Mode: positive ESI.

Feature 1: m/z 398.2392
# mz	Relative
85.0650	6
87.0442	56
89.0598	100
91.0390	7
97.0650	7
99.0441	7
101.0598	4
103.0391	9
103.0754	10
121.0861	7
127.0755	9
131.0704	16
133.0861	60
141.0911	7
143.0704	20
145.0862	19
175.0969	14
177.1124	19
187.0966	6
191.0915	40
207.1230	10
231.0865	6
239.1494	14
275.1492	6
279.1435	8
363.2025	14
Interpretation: Ion C17H36NO9+, likely [M+NH4]+ of C17H32O9; structure open. A better scan would help confirm this. (p = 0.86). Retention time: 341 s.
Peak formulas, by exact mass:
  363.2025: C17H31O8+
  279.1435: C12H23O7+
  239.1494: C10H23O6+
  207.1230: C9H19O5+
  191.0915: C8H15O5+
  187.0966: C9H15O4+
  175.0969: C8H15O4+
  145.0862: C7H13O3+
  143.0704: C7H11O3+
  141.0911: C8H13O2+
  131.0704: C6H11O3+
  127.0755: C7H11O2+
  121.0861: C5H13O3+
  103.0754: C5H11O2+
  103.0391: C4H7O3+
  101.0598: C5H9O2+
  99.0441: C5H7O2+
  97.0650: C6H9O+
  91.0390: C3H7O3+
  89.0598: C4H9O2+
  87.0442: C4H7O2+
  85.0650: C5H9O+

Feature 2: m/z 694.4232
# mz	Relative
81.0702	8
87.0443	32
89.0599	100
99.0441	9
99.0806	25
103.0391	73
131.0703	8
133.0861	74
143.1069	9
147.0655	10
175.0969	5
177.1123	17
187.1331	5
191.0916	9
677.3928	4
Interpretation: Ion C30H64NO16+, likely [M+NH4]+ of C30H60O16; structure open. (p = 0.80). Retention time: 342 s.
Peak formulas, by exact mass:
  191.0916: C8H15O5+
  187.1331: C10H19O3+
  175.0969: C8H15O4+
  147.0655: C6H11O4+
  143.1069: C8H15O2+
  131.0703: C6H11O3+
  103.0391: C4H7O3+
  99.0806: C6H11O+
  99.0441: C5H7O2+
  89.0599: C4H9O2+
  87.0443: C4H7O2+
  81.0702: C6H9+

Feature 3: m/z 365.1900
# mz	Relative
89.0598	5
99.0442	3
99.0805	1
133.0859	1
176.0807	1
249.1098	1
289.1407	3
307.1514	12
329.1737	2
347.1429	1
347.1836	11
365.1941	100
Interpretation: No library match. Formula: undetermined. Low-mass fragments fit 99.0805 C6H11O+, 99.0442 C5H7O2+, 89.0598 C4H9O2+. Retention time: 343 s.

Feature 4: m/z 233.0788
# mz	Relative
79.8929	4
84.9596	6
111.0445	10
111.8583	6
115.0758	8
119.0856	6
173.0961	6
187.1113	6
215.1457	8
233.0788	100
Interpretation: Tentative composition C11H14NaO4+. A better scan would help confirm this. Retention time: 345 s.

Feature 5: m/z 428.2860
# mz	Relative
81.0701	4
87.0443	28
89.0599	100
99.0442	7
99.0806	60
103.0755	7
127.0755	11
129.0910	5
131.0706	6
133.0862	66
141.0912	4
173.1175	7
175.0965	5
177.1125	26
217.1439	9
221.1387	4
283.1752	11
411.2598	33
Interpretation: Tentative composition C19H42NO9+. (p = 0.59). Retention time: 351 s.
Peak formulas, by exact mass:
  411.2598: C19H39O9+
  283.1752: C12H27O7+
  221.1387: C10H21O5+
  217.1439: C11H21O4+
  175.0965: C8H15O4+
  173.1175: C9H17O3+
  141.0912: C8H13O2+
  131.0706: C6H11O3+
  129.0910: C7H13O2+
  127.0755: C7H11O2+
  103.0755: C5H11O2+
  99.0806: C6H11O+
  99.0442: C5H7O2+
  89.0599: C4H9O2+
  87.0443: C4H7O2+
  81.0701: C6H9+
Ranked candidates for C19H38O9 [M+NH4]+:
  C=CCOCCOCCOCCOCCOCCOCCOCCOCCO 26%
  none of these 74%

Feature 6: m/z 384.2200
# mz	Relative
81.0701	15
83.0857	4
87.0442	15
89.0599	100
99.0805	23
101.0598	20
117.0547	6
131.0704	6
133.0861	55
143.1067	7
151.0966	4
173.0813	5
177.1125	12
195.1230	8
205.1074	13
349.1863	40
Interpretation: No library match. Formula: undetermined. Low-mass fragments fit 173.0813 C8H13O4+, 143.1067 C8H15O2+, 131.0704 C6H11O3+, 117.0547 C5H9O3+, 101.0598 C5H9O2+, 99.0805 C6H11O+, 89.0599 C4H9O2+, 87.0442 C4H7O2+, 81.0701 C6H9+. Retention time: 351 s.

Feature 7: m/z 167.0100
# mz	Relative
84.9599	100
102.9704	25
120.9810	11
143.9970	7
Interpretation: Reads as calcium adduct ion (CaC3H8N2O2Na+). (p = 0.86). Retention time: 352 s.

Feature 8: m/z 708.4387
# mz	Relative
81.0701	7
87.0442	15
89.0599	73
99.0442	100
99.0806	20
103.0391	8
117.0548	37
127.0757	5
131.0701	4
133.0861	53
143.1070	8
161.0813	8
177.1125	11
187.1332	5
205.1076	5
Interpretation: Ion C31H66NO16+, likely [M+NH4]+ of C31H62O16; structure open. (p = 0.88). Retention time: 352 s.
Peak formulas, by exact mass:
  205.1076: C9H17O5+
  187.1332: C10H19O3+
  161.0813: C7H13O4+
  143.1070: C8H15O2+
  131.0701: C6H11O3+
  127.0757: C7H11O2+
  117.0548: C5H9O3+
  103.0391: C4H7O3+
  99.0806: C6H11O+
  99.0442: C5H7O2+
  89.0599: C4H9O2+
  87.0442: C4H7O2+
  81.0701: C6H9+

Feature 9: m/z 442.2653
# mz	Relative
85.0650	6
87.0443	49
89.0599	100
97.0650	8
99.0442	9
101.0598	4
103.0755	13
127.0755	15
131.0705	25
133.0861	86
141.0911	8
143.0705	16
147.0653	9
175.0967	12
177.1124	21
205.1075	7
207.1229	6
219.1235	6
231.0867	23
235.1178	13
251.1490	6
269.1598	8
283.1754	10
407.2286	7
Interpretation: Tentative composition C19H40NO10+. (p = 0.57). Retention time: 353 s.
Peak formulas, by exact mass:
  407.2286: C19H35O9+
  283.1754: C12H27O7+
  269.1598: C11H25O7+
  251.1490: C11H23O6+
  235.1178: C10H19O6+
  231.0867: C10H15O6+
  219.1235: C10H19O5+
  207.1229: C9H19O5+
  205.1075: C9H17O5+
  175.0967: C8H15O4+
  147.0653: C6H11O4+
  143.0705: C7H11O3+
  141.0911: C8H13O2+
  131.0705: C6H11O3+
  127.0755: C7H11O2+
  103.0755: C5H11O2+
  101.0598: C5H9O2+
  99.0442: C5H7O2+
  97.0650: C6H9O+
  89.0599: C4H9O2+
  87.0443: C4H7O2+
  85.0650: C5H9O+

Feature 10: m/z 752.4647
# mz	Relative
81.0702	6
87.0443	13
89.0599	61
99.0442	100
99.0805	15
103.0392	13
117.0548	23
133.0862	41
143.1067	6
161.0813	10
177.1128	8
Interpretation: Ion C33H70NO17+, likely [M+NH4]+ of C33H66O17; structure open. (p = 0.88). Retention time: 355 s.
Peak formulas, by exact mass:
  161.0813: C7H13O4+
  143.1067: C8H15O2+
  117.0548: C5H9O3+
  103.0392: C4H7O3+
  99.0805: C6H11O+
  99.0442: C5H7O2+
  89.0599: C4H9O2+
  87.0443: C4H7O2+
  81.0702: C6H9+

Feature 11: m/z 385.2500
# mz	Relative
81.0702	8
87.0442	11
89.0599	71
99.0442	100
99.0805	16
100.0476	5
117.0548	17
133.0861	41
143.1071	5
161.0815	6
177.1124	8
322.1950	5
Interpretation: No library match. Formula: undetermined. Low-mass fragments fit 143.1071 C8H15O2+, 117.0548 C5H9O3+, 99.0805 C6H11O+, 99.0442 C5H7O2+, 89.0599 C4H9O2+, 87.0442 C4H7O2+, 81.0702 C6H9+. Retention time: 358 s.

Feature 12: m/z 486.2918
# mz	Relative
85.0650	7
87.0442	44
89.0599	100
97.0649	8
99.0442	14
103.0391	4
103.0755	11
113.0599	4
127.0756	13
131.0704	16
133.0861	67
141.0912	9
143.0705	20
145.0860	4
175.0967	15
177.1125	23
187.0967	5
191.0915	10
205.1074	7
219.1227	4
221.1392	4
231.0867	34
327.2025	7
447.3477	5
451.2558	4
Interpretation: Ion C21H44NO11+, likely [M+NH4]+ of C21H40O11; structure open. (p = 0.81). Retention time: 363 s.
Peak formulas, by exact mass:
  451.2558: C21H39O10+
  327.2025: C14H31O8+
  231.0867: C10H15O6+
  221.1392: C10H21O5+
  219.1227: C10H19O5+
  205.1074: C9H17O5+
  191.0915: C8H15O5+
  187.0967: C9H15O4+
  175.0967: C8H15O4+
  145.0860: C7H13O3+
  143.0705: C7H11O3+
  141.0912: C8H13O2+
  131.0704: C6H11O3+
  127.0756: C7H11O2+
  113.0599: C6H9O2+
  103.0755: C5H11O2+
  103.0391: C4H7O3+
  99.0442: C5H7O2+
  97.0649: C6H9O+
  89.0599: C4H9O2+
  87.0442: C4H7O2+
  85.0650: C5H9O+

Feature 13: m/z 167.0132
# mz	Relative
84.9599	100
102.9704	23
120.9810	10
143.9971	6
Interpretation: Likely inorganic or metal-containing ion. (p = 0.80). Retention time: 364 s.

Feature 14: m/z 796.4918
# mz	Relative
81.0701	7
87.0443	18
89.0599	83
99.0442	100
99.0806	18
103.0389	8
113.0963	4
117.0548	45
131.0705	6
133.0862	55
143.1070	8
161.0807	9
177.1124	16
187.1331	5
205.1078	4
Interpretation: Ion C35H74NO18+, likely [M+NH4]+ of C35H70O18; structure open. (p = 0.71). Retention time: 364 s.
Peak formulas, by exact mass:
  205.1078: C9H17O5+
  187.1331: C10H19O3+
  161.0807: C7H13O4+
  143.1070: C8H15O2+
  131.0705: C6H11O3+
  117.0548: C5H9O3+
  113.0963: C7H13O+
  103.0389: C4H7O3+
  99.0806: C6H11O+
  99.0442: C5H7O2+
  89.0599: C4H9O2+
  87.0443: C4H7O2+
  81.0701: C6H9+

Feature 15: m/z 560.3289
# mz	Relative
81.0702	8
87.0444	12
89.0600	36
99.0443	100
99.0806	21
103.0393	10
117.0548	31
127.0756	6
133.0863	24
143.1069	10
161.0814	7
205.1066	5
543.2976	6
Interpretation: Ion C24H50NO13+, likely [M+NH4]+ of C24H46O13; structure open. A better scan would help confirm this. (p = 0.85). Retention time: 365 s.
Peak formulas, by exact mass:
  205.1066: C9H17O5+
  161.0814: C7H13O4+
  143.1069: C8H15O2+
  127.0756: C7H11O2+
  117.0548: C5H9O3+
  103.0393: C4H7O3+
  99.0806: C6H11O+
  99.0443: C5H7O2+
  89.0600: C4H9O2+
  87.0444: C4H7O2+
  81.0702: C6H9+

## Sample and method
Source given for the study: environmental samples
MS platform: Q Exactive
Material: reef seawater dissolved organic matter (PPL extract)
Setting: coral reef, Moorea
Extract: solid-phase extraction (PPL)
Dataset: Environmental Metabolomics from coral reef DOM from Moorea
